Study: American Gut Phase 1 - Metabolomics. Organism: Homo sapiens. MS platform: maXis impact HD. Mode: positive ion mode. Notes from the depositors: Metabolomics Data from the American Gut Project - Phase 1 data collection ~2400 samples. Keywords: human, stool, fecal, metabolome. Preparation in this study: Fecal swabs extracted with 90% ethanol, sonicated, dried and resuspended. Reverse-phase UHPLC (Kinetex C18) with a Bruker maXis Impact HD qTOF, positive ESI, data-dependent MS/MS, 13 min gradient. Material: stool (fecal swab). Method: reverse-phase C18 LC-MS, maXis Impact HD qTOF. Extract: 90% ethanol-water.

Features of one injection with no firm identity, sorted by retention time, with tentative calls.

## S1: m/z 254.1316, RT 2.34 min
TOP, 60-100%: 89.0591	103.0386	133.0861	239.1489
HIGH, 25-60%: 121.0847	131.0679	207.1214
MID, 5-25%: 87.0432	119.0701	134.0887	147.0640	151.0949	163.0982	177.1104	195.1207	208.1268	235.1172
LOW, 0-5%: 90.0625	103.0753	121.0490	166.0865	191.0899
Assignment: By mass alone: 121.0847 C5H13O3+.

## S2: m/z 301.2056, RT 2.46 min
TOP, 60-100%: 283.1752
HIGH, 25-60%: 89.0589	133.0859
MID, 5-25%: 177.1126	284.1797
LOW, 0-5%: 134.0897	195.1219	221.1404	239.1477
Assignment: By mass alone: 89.0589 C4H9O2+.

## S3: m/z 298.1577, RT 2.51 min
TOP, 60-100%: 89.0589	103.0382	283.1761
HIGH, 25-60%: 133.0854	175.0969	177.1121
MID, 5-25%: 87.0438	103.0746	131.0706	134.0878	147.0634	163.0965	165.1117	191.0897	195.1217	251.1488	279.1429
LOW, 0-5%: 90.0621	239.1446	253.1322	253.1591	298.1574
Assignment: By mass alone: 89.0589 C4H9O2+, 87.0438 C4H7O2+.

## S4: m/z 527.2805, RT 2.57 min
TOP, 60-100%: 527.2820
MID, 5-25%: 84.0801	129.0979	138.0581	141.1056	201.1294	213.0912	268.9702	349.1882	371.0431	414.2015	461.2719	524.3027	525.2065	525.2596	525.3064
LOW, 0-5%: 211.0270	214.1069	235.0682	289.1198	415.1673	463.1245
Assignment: By mass alone: 84.0801 C5H10N+.

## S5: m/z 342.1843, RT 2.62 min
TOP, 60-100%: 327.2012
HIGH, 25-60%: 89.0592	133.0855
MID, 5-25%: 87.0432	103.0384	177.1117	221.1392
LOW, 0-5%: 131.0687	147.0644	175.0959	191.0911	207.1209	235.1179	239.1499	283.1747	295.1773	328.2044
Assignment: Probably not a sample metabolite as such: magnesium adduct ion, MgC18H28N3S+.

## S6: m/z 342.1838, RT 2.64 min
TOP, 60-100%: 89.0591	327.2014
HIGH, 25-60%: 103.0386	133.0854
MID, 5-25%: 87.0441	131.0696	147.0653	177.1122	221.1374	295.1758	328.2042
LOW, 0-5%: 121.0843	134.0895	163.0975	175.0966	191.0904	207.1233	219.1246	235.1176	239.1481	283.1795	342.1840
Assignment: Probably not a sample metabolite as such: magnesium adduct ion, MgC18H28N3S+.

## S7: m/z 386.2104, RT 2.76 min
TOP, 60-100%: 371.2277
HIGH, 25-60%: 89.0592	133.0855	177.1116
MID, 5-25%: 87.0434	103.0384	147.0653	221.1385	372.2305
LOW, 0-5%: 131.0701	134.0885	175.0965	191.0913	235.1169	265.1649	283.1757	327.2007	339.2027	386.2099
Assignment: Probably not a sample metabolite as such: magnesium adduct ion, MgC13H34N2O9+.

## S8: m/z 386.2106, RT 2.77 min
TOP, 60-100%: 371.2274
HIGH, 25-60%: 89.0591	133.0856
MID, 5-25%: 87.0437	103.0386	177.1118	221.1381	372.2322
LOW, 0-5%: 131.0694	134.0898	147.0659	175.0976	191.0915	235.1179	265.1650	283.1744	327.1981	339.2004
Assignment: Probably not a sample metabolite as such: magnesium adduct ion, MgC13H34N2O9+.

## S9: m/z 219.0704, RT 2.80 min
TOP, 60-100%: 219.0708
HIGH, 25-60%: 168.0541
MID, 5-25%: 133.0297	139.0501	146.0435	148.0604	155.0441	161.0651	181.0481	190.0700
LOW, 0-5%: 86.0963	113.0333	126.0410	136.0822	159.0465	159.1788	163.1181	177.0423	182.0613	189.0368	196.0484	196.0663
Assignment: By mass alone: 113.0333 C4H5N2O2+.

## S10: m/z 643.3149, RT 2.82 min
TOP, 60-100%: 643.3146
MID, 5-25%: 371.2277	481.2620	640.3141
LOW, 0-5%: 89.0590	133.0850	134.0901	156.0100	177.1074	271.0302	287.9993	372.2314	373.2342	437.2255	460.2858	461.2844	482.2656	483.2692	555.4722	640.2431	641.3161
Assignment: Ion C26H52NaO16+, likely [M+Na]+ of C26H52O16; structure open. This scan alone may not settle the call.
Possible structures for C26H52O16 [M+Na]+ (probability): 11% OCCOCCOCCOCCOCCOCCOCCOCCOCCOCCOC1OC(CO)C(O)C(O)C1O (in silico); 3% OCCOCCOCCOCCOCCOCCOCCOCCOCCOCCOCC1OC(O)C(O)C(O)C1O; 86% none of these
Peak formulas, by exact mass: 89.0590 = C4H9O2+; 133.0850 = C6H13O3+; 271.0302 = C7H11O11+; 371.2277 = C16H35O9+; 643.3146 = C26H52NaO16+ precursor

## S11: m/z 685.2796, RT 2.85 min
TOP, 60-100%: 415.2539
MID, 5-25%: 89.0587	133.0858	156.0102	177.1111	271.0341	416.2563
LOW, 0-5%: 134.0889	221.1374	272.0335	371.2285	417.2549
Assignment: By mass alone: 133.0858 C6H13O3+, 89.0587 C4H9O2+.

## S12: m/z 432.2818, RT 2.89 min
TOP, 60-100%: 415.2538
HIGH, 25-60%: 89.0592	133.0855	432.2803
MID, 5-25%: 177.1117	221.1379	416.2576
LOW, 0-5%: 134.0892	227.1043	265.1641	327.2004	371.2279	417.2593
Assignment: Likely Nonaethylene glycol, OCCOCCOCCOCCOCCOCCOCCOCCOCCO (C18H38O10, [M+NH4]+). Class: Organooxygen compounds.
Possible structures for C18H38O10 [M+NH4]+ (probability): 87% Nonaethylene glycol, OCCOCCOCCOCCOCCOCCOCCOCCOCCO; 13% none of these
Peak formulas, by exact mass: 89.0592 = C4H9O2+ from *CCOCCO; 133.0855 = C6H13O3+ from *CCOCCOCCO; 177.1117 = C8H17O4+ from *CCOCCOCCOCCO; 221.1379 = C10H21O5+ from *CCOCCOCCOCCOCCO; 415.2538 = C18H39O10+; 432.2803 = C18H42NO10+ precursor

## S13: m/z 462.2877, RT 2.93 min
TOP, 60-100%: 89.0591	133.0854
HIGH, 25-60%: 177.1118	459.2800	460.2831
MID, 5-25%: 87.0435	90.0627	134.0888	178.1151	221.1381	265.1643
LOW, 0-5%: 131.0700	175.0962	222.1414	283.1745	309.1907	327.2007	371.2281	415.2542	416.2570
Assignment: Best ion formula, uncertain: C19H44NO11+. This scan alone may not settle the call.
Possible structures for C19H40O11 [M+NH4]+ (probability): 15% OCCOCCOCCOCCOCCOCCOCCOCCOCCOCO; 85% none of these
Peak formulas, by exact mass: 87.0435 = C4H7O2+; 89.0591 = C4H9O2+; 133.0854 = C6H13O3+; 177.1118 = C8H17O4+; 221.1381 = C10H21O5+; 415.2542 = C18H39O10+

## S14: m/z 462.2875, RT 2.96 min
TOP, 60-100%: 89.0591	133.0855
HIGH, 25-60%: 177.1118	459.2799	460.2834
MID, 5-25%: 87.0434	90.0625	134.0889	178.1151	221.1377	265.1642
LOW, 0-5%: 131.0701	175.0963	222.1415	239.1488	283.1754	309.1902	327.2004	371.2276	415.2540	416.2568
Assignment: By mass alone: 89.0591 C4H9O2+, 87.0434 C4H7O2+.

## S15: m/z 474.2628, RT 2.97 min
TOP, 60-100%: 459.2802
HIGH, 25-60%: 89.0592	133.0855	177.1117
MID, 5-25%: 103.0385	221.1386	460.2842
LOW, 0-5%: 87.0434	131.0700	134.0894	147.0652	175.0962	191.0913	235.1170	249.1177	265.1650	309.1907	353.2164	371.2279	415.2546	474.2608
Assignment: By mass alone: 103.0385 C4H7O3+, 89.0592 C4H9O2+.

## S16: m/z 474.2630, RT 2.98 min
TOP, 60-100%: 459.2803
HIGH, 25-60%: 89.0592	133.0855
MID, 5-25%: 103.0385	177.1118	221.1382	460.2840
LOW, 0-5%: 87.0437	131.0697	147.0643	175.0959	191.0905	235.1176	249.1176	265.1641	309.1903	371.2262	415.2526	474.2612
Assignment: By mass alone: 103.0385 C4H7O3+, 89.0592 C4H9O2+.

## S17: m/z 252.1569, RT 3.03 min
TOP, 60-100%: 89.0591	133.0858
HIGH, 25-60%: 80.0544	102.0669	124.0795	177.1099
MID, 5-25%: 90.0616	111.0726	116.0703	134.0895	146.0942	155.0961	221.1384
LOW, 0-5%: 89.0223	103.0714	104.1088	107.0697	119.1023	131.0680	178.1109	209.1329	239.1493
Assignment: By mass alone: 133.0858 C6H13O3+, 116.0703 C5H10NO2+, 89.0591 C4H9O2+.

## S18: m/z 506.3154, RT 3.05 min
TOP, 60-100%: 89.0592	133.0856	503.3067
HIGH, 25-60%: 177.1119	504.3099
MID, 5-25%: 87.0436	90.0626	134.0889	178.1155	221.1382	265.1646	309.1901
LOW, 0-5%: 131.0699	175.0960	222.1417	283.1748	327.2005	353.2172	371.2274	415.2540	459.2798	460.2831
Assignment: By mass alone: 89.0592 C4H9O2+, 87.0436 C4H7O2+.

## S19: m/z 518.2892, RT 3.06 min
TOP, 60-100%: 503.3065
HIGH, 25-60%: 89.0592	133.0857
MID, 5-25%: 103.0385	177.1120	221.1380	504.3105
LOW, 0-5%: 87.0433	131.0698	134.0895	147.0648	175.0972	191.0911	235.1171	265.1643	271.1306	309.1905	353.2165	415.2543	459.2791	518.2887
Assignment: By mass alone: 103.0385 C4H7O3+, 89.0592 C4H9O2+.

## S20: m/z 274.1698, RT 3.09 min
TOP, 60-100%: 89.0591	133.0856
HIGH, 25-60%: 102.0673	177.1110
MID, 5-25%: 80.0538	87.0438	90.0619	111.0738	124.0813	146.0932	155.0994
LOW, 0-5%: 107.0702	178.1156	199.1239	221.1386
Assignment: No annotation.

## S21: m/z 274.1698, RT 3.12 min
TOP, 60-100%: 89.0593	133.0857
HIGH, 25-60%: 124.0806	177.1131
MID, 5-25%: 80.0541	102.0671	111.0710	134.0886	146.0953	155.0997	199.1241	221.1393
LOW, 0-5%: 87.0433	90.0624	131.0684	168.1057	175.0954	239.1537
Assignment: Unknown.

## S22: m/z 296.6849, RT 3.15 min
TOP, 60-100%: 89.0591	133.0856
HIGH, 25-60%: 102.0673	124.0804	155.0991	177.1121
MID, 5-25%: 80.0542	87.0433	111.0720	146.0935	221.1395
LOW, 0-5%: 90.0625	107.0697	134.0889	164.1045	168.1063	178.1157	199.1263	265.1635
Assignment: By mass alone: 89.0591 C4H9O2+, 87.0433 C4H7O2+.
